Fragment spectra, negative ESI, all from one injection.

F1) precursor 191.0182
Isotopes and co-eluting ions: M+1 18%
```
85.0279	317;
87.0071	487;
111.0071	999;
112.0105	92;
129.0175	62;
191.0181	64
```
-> Composition C6H7O7-; not identified further. A better scan would help confirm this. Some main peaks are unassigned, so the spectrum may be mixed. RT = 13.8 min Collision energy 35.

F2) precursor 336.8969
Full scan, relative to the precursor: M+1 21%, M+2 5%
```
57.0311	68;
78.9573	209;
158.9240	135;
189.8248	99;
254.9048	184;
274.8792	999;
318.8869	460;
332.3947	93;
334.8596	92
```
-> Likely inorganic or metal-containing ion. RT = 13.9 min Collision energy 40.

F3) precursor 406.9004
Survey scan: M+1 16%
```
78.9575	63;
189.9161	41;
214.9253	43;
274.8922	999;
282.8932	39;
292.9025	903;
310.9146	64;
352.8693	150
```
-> Likely inorganic or metal-containing ion. RT = 13.9 min Collision energy 35.

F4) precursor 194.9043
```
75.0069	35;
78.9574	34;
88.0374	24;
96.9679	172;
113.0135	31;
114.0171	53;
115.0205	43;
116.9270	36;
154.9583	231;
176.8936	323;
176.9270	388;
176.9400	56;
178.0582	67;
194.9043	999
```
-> Likely inorganic or metal-containing ion. The spectrum may be mixed. RT = 14.1 min Collision energy 35.

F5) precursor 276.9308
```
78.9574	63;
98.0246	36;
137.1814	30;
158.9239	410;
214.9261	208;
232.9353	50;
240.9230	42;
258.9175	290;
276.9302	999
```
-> Likely inorganic or metal-containing ion. RT = 13.9 min Collision energy 35.

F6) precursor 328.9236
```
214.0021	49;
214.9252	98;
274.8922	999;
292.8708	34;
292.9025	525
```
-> Likely inorganic or metal-containing ion. RT = 14.2 min Collision energy 35.

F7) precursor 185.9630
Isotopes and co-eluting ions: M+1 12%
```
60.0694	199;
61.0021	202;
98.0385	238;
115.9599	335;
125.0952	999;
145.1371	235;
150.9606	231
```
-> Likely inorganic or metal-containing ion. A better scan would help confirm this. RT = 14.0 min Collision energy 35.

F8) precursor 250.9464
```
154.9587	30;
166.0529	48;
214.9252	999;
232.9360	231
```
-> Likely inorganic or metal-containing ion. RT = 14.1 min Collision energy 35.

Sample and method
Organism: Mus musculus
MS platform: Thermo Q Exactive Orbitrap
Preparation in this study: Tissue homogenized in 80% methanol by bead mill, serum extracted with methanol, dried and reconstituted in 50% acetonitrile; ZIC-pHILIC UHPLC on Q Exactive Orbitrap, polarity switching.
Material: maternal serum
Health: diabetic pregnancy (hyperglycemic)
Time: embryonic day 15
Treatment: 13C-glucose infusion of dam for 3 hours
Genotype: Akita diabetic dam
Data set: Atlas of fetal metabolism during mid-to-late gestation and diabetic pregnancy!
